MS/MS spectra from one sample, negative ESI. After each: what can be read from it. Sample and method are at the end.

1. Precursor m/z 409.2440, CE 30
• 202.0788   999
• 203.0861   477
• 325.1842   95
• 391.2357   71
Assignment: Formula candidates: C20H33N4O5- (score 0.40, explains 74%). The spectrum may be mixed. RT = 9.9 min

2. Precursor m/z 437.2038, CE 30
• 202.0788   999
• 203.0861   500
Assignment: Formula candidates: C20H29N4O7- (score 0.37, explains 87%). The spectrum may be mixed. RT = 9.9 min

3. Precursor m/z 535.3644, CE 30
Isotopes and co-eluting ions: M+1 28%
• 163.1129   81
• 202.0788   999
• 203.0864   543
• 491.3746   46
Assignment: Formula candidates: C31H51O7- (score 0.81, explains 75%). Top candidate: [M-H]- of C31H52O7. Under C31H51O7-: assigned ions: 491.3746 C30H51O5-, 163.1129 C11H15O-. RT = 9.9 min

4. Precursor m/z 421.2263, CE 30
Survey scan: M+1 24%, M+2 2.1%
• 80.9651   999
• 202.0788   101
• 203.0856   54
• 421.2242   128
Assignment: Likely Docusate, CCCCC(CC)COC(=O)CC(C(=O)OCC(CC)CCCC)S(=O)(=O)O or a close isomer (C20H38O7S, [M-H]-). Likely class: Fatty Acyls. (p = 0.81). RT = 9.9 min.
Fragment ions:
- 421.2242 C20H37O7S- (precursor)
- 80.9651 HO3S-
Candidates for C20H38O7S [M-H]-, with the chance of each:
- Docusate, CCCCC(CC)COC(=O)CC(C(=O)OCC(CC)CCCC)S(=O)(=O)O (0.29)
- 1,4-dioctoxy-1,4-dioxobutane-2-sulfonic acid, CCCCCCCCOC(=O)CC(C(=O)OCCCCCCCC)S(=O)(=O)O (0.06)
- 1,4-di(octan-4-yloxy)-1,4-dioxobutane-2-sulfonic acid, CCCCC(CCC)OC(=O)CC(C(=O)OC(CCC)CCCC)S(=O)(=O)O (0.05)
- 2,3-bis(2-ethylhexyl)-2-sulfobutanedioic acid, CCCCC(CC)CC(C(=O)O)C(CC(CC)CCCC)(C(=O)O)S(=O)(=O)O (0.04)
- 1,4-di(octan-3-yloxy)-1,4-dioxobutane-2-sulfonic acid, CCCCCC(CC)OC(=O)CC(C(=O)OC(CC)CCCCC)S(=O)(=O)O (0.04)
- not listed (0.52)

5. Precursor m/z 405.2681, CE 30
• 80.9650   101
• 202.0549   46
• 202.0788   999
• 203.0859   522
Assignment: Formula candidates: C21H41O5S- (score 0.19, explains 68%). The spectrum may be mixed. RT = 9.9 min

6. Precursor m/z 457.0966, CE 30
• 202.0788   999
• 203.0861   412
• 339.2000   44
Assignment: Formula candidates: C19H21O13- (score 0.34, explains 65%); C23H21O8S- (score 0.13, explains 65%). The spectrum may be mixed. RT = 10.0 min

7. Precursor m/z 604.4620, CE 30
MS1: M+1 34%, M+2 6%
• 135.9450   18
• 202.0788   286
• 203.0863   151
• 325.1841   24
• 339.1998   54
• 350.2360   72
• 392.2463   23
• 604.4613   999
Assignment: Ion C33H66NO6S-, likely [M-H]- of C33H67NO6S; structure open. RT = 9.9 min

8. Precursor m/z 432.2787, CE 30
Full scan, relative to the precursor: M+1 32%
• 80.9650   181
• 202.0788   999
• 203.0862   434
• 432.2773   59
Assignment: Formula candidates: C22H42NO5S- (score 0.43, explains 83%). RT = 10.0 min

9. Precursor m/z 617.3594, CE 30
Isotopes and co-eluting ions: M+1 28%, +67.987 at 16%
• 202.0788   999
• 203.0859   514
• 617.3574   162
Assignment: Formula candidates: C37H49N2O6- (score 0.49, explains 87%). RT = 9.9 min

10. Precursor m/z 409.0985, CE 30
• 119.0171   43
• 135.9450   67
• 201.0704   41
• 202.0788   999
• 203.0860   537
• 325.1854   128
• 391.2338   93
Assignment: Formula candidates: C19H22ClN2O4S- (score 0.39, explains 69%). The spectrum may be mixed. RT = 9.9 min

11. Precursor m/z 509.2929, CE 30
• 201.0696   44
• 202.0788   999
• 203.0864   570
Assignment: Ion formula probably C32H37N4O2-. (p = 0.51) The spectrum may be mixed. RT = 10.0 min

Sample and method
Instrument: Thermo Orbitrap Exploris 120
Sample metadata: run type: pooled QC; chromatography: HILIC; ACQUITY UPLC BEH Amide (150 x 2.1 mm, 1.7 μm); material: Tumor cells
Project: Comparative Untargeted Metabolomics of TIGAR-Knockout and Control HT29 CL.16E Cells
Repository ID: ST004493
